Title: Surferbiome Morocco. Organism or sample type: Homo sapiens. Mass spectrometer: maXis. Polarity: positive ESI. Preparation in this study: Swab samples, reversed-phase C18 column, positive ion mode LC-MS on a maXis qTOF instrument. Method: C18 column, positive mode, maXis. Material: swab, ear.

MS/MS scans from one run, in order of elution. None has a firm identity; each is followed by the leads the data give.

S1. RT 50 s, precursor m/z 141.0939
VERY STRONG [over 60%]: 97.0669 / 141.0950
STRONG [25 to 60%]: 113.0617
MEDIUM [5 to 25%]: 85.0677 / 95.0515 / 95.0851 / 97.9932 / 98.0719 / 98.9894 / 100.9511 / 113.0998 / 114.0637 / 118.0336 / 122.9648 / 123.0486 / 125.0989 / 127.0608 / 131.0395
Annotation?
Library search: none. No formula scored well. Precursor loses CO to 113.0998, C2H4 to 113.0617, C2H6O to 95.0515. Small ions: 125.0989 C8H13O+, 97.0669 C6H9O+, 95.0515 C6H7O+.

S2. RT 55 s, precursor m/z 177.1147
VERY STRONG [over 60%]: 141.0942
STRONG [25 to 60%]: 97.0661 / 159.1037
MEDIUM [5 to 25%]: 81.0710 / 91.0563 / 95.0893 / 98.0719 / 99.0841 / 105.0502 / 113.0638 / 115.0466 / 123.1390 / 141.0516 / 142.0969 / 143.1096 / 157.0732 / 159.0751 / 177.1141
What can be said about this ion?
The ion is C8H17O4+. This scan alone may not settle the call.

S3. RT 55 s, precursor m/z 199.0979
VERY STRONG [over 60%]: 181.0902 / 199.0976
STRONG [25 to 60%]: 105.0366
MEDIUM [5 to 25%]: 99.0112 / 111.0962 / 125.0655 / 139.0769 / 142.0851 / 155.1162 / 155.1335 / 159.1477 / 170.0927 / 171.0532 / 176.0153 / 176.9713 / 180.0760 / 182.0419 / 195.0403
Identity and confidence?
Best ion formula, uncertain: C10H15O4+. Some main peaks are unassigned, so the spectrum may be mixed.

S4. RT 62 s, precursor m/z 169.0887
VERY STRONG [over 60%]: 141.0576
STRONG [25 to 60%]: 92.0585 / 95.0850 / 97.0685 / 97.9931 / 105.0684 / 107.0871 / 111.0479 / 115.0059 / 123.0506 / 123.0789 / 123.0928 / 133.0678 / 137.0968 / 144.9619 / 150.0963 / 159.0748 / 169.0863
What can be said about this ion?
Best ion formula, uncertain: C9H13O3+. This scan alone may not settle the call. Some main peaks are unassigned, so the spectrum may be mixed.

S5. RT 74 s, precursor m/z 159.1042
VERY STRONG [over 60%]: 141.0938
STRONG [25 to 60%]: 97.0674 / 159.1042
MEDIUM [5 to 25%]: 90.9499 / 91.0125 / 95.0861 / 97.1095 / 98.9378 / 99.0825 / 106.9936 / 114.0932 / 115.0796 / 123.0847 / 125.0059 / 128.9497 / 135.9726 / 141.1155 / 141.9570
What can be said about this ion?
The ion is C8H15O3+. This scan alone may not settle the call.
Peaks:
- 159.1042: C8H15O3+ precursor
- 141.0938: C8H13O2+ (loss of H2O)
- 99.0825: C6H11O+ (loss of C2H4O2)
- 97.0674: C6H9O+ (loss of C2H6O2)
- 95.0861: C7H11+ (loss of CH2O2 + H2O)

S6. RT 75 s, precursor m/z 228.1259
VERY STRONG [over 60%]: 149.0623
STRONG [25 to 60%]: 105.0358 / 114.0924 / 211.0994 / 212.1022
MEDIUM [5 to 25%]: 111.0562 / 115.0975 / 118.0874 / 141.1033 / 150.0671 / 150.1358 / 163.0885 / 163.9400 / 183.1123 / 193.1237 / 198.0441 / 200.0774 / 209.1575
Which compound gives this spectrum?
The ion is C11H18NO4+. This scan alone may not settle the call.

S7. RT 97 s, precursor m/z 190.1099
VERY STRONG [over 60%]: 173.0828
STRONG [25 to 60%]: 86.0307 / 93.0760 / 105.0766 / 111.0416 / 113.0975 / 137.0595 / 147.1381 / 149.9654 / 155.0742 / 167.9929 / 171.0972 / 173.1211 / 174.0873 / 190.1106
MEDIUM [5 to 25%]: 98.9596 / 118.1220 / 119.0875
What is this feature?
Best ion formula, uncertain: C8H16NO4+. This scan alone may not settle the call. Some main peaks are unassigned, so the spectrum may be mixed.

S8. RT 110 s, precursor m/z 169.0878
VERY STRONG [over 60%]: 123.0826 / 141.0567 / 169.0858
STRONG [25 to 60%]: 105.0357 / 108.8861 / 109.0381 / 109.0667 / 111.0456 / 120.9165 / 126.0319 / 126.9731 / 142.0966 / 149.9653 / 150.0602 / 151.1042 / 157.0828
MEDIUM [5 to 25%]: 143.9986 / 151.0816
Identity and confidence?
Ion C9H13O3+, likely [M+H]+ of C9H12O3; structure open.

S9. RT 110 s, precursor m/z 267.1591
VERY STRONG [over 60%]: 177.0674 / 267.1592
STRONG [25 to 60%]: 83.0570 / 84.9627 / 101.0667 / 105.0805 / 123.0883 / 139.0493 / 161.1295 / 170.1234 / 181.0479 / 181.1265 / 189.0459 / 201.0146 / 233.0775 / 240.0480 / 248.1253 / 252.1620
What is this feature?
Best ion formula, uncertain: C15H23O4+. This scan alone may not settle the call. Some main peaks are unassigned, so the spectrum may be mixed.

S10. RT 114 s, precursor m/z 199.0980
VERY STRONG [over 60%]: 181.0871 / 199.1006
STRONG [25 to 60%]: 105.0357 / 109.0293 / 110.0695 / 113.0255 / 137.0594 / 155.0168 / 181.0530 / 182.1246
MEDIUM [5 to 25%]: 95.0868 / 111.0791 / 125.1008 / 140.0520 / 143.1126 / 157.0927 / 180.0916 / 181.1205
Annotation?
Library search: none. Candidate ion formulas, none certain: C10H15O4+, score 0.66. If right, neutral C10H14O4, [M+H]+. Under C10H15O4+: assigned ions: 181.0871 C10H13O3+, 137.0594 C8H9O2+, 113.0255 C5H5O3+, 109.0293 C6H5O2+, 105.0357 C7H5O+, 95.0868 C7H11+. Precursor loses H2O to 181.0871.

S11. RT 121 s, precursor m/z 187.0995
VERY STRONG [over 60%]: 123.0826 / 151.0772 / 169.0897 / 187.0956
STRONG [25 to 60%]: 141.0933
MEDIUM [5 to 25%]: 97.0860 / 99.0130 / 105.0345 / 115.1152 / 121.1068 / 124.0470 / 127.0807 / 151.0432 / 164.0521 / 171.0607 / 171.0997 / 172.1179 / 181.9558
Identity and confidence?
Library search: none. No formula scored well. Precursor loses H2O to 169.0897, 2 H2O to 151.0772, CH2O2 to 141.0933, CH2O2 + H2O to 123.0826.

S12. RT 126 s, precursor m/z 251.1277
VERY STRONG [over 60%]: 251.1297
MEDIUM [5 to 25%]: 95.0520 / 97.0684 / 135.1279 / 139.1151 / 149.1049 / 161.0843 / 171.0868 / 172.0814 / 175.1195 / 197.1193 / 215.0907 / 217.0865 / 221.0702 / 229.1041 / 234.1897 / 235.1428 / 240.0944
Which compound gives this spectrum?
Best ion formula, uncertain: C12H20NaO4+. Another ion of the same compound would help confirm this.

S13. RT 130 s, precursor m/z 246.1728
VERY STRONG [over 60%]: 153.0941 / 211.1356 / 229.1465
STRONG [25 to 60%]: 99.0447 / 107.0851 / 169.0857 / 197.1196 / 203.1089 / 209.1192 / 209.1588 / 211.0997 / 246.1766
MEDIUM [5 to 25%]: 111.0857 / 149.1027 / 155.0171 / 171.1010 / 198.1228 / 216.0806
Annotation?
Best ion formula, uncertain: C12H24NO4+.

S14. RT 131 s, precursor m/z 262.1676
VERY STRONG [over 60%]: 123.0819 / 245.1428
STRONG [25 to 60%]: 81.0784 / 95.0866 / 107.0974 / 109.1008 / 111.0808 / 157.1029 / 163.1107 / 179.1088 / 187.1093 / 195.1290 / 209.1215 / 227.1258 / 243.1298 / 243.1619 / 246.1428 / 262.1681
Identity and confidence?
Best ion formula, uncertain: C12H24NO5+. This scan alone may not settle the call.

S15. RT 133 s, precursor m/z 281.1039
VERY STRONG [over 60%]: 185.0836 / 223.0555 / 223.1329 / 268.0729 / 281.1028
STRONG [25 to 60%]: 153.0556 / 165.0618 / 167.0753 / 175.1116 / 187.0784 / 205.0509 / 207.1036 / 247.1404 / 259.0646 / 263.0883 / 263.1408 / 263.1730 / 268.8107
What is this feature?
Best ion formula, uncertain: C14H17O6+. This spectrum alone may not be enough to confirm it. Some main peaks are unassigned, so the spectrum may be mixed.

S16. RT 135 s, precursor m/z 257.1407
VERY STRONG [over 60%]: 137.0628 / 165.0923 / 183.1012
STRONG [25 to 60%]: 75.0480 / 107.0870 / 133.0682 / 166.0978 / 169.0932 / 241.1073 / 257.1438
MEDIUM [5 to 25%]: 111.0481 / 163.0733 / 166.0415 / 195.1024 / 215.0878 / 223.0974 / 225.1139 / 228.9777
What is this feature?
Best ion formula, uncertain: C13H21O5+. This scan alone may not settle the call.

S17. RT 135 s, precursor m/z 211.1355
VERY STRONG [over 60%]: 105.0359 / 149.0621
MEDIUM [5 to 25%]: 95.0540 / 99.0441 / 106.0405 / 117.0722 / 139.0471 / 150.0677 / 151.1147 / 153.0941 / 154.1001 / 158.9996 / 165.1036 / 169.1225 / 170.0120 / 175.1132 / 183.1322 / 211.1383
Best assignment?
Best ion formula, uncertain: C12H19O3+.
Peaks:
- 175.1132: C12H15O+ (loss of 2 H2O)
- 169.1225: C10H17O2+ (loss of C2H2O)
- 151.1147: C10H15O+ (loss of C2H4O2)
- 149.0621: C9H9O2+ (loss of C3H10O)
- 117.0722: C9H9+ (loss of C3H10O3)
- 105.0359: C7H5O+
- 99.0441: C5H7O2+

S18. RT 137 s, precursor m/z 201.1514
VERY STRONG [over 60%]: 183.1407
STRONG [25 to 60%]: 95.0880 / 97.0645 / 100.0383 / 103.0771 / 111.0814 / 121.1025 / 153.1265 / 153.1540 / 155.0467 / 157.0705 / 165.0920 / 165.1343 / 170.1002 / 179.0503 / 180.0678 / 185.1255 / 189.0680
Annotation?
Best ion formula, uncertain: C11H21O3+. This scan alone may not settle the call. Some main peaks are unassigned, so the spectrum may be mixed.

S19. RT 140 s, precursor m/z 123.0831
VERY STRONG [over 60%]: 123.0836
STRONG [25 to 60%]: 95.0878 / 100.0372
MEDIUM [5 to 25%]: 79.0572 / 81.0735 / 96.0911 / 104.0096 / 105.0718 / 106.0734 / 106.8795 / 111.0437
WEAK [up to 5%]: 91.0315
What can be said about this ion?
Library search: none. No formula scored well. Precursor loses H2O to 105.0718, CO to 95.0878, C2H2O to 81.0735. Small ions: 95.0878 C7H11+.

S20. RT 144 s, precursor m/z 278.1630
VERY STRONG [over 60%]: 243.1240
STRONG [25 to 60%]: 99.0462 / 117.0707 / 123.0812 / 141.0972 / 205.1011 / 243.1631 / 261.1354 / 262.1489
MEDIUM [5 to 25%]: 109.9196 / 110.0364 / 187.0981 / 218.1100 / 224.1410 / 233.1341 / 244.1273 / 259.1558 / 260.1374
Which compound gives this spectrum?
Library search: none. Candidate ion formulas, none certain: C12H24NO6+, score 0.36. Precursor loses NH3 to 261.1354, C3H9NO2 to 187.0981. Small ions: 99.0462 C5H7O2+.

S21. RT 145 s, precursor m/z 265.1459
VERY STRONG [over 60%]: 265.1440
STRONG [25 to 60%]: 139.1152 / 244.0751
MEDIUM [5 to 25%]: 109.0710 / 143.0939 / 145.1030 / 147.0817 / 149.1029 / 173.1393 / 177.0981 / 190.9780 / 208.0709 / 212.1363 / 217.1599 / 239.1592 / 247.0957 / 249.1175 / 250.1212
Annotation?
Best ion formula, uncertain: C15H21O4+. This scan alone may not settle the call. Some main peaks are unassigned, so the spectrum may be mixed.

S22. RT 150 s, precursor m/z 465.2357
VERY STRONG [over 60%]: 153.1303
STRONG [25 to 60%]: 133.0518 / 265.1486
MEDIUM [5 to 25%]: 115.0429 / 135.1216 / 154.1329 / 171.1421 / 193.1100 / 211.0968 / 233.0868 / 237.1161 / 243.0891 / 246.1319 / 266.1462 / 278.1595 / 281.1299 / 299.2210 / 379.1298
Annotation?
Best ion formula, uncertain: C21H37O11+.
Peaks:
- 379.1298: C15H23O11+ (loss of C6H14)
- 243.0891: C11H15O6+
- 237.1161: C13H17O4+
- 211.0968: C11H15O4+
- 193.1100: C8H17O5+
- 153.1303: C10H17O+
- 133.0518: C5H9O4+

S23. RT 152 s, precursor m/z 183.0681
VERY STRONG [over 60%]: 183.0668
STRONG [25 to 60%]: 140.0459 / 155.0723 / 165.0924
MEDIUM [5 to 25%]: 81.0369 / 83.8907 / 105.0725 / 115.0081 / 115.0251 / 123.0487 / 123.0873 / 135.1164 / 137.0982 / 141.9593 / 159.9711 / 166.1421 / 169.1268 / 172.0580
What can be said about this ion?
Best ion formula, uncertain: C9H11O4+. Some main peaks are unassigned, so the spectrum may be mixed.

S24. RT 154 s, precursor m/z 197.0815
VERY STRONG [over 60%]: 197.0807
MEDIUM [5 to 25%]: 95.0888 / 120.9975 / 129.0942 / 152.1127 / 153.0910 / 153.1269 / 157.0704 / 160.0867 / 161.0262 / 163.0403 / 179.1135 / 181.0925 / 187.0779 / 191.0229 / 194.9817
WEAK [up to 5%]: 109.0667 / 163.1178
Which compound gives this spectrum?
Best ion formula, uncertain: C10H13O4+. This scan alone may not settle the call.

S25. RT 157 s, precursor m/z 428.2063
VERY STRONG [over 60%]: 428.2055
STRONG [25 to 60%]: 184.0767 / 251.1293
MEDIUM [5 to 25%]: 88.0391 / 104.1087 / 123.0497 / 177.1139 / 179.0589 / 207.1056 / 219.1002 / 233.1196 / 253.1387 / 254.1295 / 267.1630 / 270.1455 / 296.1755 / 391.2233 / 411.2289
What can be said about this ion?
A weak lead: LPC 9:1;O2, C17H34NO9P, [M+H]+. This scan alone may not settle the call.
Peaks:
- 428.2055: C17H35NO9P+ precursor
- 267.1630: C15H23O4+
- 251.1293: C14H19O4+
- 233.1196: C14H17O3+
- 177.1139: C8H17O4+
- 104.1087: C5H14NO+
- 88.0391: C3H6NO2+
